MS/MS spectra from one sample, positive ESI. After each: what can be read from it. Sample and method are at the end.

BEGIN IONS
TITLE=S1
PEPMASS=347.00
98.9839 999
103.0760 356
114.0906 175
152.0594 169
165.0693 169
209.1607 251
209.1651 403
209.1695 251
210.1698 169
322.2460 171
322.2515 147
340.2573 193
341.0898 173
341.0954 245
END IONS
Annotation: No formula scored well. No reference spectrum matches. Eluted at 5.3 min.

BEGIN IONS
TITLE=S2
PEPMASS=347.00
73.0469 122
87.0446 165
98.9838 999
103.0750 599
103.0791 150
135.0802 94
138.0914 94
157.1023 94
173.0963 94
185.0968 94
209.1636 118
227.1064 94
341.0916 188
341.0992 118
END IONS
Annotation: By mass alone: 138.0914 C8H12NO+, 103.0750 C5H11O2+, 87.0446 C4H7O2+. No formula scored well. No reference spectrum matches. Eluted at 5.4 min.

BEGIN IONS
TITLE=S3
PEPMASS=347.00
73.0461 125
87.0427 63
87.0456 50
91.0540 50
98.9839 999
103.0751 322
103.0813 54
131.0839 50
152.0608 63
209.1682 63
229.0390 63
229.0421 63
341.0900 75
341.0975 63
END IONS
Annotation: By mass alone: 103.0751 C5H11O2+, 91.0540 C7H7+. No formula scored well. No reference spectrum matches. Eluted at 5.4 min.

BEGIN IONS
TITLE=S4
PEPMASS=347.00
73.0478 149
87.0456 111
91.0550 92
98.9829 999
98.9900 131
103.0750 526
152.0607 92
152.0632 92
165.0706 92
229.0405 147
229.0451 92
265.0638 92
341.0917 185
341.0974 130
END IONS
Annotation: By mass alone: 103.0750 C5H11O2+. No formula scored well. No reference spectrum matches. Eluted at 5.4 min.

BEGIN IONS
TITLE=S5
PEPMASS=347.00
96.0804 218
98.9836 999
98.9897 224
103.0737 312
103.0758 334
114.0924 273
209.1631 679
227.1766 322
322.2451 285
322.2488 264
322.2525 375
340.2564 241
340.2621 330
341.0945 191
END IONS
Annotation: By mass alone: 103.0758 C5H11O2+. No formula scored well. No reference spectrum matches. Eluted at 5.3 min.

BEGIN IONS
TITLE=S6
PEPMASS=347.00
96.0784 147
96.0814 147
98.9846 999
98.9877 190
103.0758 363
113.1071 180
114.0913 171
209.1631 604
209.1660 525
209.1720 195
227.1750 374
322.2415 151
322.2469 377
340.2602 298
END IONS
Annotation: By mass alone: 114.0913 C6H12NO+, 113.1071 C6H13N2+, 103.0758 C5H11O2+. No formula scored well. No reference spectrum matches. Eluted at 5.3 min.

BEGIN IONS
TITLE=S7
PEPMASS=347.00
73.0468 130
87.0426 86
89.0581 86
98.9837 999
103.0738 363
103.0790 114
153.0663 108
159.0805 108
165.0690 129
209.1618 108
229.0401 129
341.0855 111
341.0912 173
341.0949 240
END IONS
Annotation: No formula scored well. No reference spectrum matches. Eluted at 5.4 min.

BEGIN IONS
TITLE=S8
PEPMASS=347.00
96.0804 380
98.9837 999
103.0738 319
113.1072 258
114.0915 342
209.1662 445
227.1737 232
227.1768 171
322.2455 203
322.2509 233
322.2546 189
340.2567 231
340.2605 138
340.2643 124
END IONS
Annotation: By mass alone: 114.0915 C6H12NO+, 113.1072 C6H13N2+, 96.0804 C6H10N+. No formula scored well. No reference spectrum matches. Eluted at 5.3 min.

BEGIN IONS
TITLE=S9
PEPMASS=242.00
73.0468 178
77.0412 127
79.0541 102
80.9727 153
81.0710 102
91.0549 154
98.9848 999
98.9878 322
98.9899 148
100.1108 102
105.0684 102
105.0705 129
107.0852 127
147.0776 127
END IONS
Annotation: No formula scored well. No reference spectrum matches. Eluted at 5.4 min.

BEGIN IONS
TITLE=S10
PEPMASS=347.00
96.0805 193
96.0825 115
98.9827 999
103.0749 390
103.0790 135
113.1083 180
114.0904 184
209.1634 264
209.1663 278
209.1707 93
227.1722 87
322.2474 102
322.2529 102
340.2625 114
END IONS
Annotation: By mass alone: 96.0805 C6H10N+. No formula scored well. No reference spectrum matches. Eluted at 5.2 min.

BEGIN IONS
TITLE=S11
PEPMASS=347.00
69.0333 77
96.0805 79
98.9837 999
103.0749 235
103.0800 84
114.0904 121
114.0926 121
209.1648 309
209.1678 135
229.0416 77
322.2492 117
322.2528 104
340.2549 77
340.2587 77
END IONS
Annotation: By mass alone: 96.0805 C6H10N+, 69.0333 C4H5O+. No formula scored well. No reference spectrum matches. Eluted at 5.3 min.

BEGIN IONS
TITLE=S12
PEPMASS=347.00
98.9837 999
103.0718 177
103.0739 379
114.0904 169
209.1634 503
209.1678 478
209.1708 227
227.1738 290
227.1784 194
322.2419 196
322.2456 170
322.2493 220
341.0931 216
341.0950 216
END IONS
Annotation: No formula scored well. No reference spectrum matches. Eluted at 5.3 min.

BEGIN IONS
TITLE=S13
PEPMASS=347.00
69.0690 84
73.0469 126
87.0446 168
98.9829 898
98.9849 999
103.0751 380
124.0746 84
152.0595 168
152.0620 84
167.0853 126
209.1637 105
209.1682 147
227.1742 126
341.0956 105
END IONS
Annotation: By mass alone: 103.0751 C5H11O2+. No formula scored well. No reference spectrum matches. Eluted at 5.4 min.

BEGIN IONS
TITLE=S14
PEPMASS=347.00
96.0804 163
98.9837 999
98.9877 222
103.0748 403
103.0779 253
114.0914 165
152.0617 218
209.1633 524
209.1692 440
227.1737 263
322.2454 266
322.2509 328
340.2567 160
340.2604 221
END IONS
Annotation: By mass alone: 114.0914 C6H12NO+, 96.0804 C6H10N+. No formula scored well. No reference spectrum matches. Eluted at 5.3 min.

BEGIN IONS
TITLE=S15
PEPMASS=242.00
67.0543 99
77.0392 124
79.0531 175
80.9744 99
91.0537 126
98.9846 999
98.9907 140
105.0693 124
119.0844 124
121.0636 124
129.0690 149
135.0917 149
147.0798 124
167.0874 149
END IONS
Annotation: No formula scored well. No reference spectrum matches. Eluted at 5.3 min.

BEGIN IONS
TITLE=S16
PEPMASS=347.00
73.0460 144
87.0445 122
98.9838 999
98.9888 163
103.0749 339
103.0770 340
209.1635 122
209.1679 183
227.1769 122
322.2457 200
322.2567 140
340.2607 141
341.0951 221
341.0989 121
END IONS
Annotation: By mass alone: 87.0445 C4H7O2+. No formula scored well. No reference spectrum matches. Eluted at 5.3 min.

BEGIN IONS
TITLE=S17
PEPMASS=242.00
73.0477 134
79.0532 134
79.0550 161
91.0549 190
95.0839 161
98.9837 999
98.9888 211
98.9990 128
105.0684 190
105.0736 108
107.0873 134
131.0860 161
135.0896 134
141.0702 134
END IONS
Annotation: No formula scored well. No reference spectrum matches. Eluted at 5.4 min.

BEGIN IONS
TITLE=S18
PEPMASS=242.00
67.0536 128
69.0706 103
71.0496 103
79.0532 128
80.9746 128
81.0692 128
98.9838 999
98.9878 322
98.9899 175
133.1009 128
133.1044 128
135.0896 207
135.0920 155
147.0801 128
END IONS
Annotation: No formula scored well. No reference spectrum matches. Eluted at 5.3 min.

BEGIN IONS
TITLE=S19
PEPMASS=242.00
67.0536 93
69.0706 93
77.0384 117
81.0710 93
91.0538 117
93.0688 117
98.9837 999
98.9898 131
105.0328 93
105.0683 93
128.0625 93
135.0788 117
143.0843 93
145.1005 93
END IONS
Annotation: No formula scored well. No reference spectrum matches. Eluted at 5.4 min.

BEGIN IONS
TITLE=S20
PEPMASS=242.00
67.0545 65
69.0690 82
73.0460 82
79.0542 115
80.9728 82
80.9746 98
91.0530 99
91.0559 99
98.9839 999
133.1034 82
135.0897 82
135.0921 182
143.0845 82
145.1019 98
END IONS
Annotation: No formula scored well. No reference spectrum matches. Eluted at 5.3 min.

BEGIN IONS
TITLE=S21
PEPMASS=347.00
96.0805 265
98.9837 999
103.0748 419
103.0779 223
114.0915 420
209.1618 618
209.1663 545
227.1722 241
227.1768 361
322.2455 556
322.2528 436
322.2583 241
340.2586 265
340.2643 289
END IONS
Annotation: By mass alone: 114.0915 C6H12NO+, 96.0805 C6H10N+. No formula scored well. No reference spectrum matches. Eluted at 5.3 min.

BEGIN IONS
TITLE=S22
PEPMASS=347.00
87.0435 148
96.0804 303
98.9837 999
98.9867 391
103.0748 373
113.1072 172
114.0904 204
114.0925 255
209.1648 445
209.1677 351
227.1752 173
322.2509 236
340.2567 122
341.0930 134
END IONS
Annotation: By mass alone: 113.1072 C6H13N2+, 96.0804 C6H10N+. No formula scored well. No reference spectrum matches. Eluted at 5.3 min.

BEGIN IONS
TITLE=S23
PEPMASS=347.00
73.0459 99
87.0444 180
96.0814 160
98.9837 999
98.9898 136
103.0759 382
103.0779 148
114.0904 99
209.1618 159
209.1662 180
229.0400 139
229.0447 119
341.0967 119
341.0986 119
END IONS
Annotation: By mass alone: 103.0759 C5H11O2+, 87.0444 C4H7O2+. No formula scored well. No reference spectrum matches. Eluted at 5.3 min.

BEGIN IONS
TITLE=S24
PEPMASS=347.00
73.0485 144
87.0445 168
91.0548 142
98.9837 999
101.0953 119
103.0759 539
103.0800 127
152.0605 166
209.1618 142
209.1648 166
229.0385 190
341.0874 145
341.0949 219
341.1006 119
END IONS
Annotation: By mass alone: 103.0759 C5H11O2+, 87.0445 C4H7O2+. No formula scored well. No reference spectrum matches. Eluted at 5.4 min.

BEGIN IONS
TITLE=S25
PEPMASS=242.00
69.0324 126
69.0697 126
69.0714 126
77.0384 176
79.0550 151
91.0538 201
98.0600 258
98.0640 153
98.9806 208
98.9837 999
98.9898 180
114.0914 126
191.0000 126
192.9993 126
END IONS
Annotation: No formula scored well. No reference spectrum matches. Eluted at 5.3 min.

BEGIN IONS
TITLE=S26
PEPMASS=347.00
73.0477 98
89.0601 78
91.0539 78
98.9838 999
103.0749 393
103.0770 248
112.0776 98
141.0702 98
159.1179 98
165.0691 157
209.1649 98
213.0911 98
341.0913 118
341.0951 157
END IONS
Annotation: By mass alone: 141.0702 C11H9+, 91.0539 C7H7+, 89.0601 C4H9O2+. No formula scored well. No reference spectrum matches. Eluted at 5.4 min.

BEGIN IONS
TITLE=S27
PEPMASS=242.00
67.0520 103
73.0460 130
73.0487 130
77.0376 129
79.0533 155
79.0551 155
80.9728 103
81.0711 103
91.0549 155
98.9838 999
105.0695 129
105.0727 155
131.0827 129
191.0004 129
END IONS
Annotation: No formula scored well. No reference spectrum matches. Eluted at 5.4 min.

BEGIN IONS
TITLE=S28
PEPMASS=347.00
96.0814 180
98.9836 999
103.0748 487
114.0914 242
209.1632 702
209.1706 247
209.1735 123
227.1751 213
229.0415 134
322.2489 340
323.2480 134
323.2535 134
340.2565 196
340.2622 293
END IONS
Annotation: By mass alone: 114.0914 C6H12NO+. No formula scored well. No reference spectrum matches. Eluted at 5.3 min.

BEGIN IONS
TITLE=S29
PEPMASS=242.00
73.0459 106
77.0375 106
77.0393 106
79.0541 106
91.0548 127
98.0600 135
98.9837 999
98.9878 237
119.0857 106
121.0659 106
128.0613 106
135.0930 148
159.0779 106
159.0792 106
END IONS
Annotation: No formula scored well. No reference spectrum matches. Eluted at 5.3 min.

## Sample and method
Source given for the study: Water
Preparation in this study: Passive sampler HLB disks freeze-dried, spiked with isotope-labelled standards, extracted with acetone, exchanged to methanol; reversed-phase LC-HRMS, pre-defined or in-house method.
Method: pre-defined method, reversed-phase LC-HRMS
Material: drinking water passive sampler extract
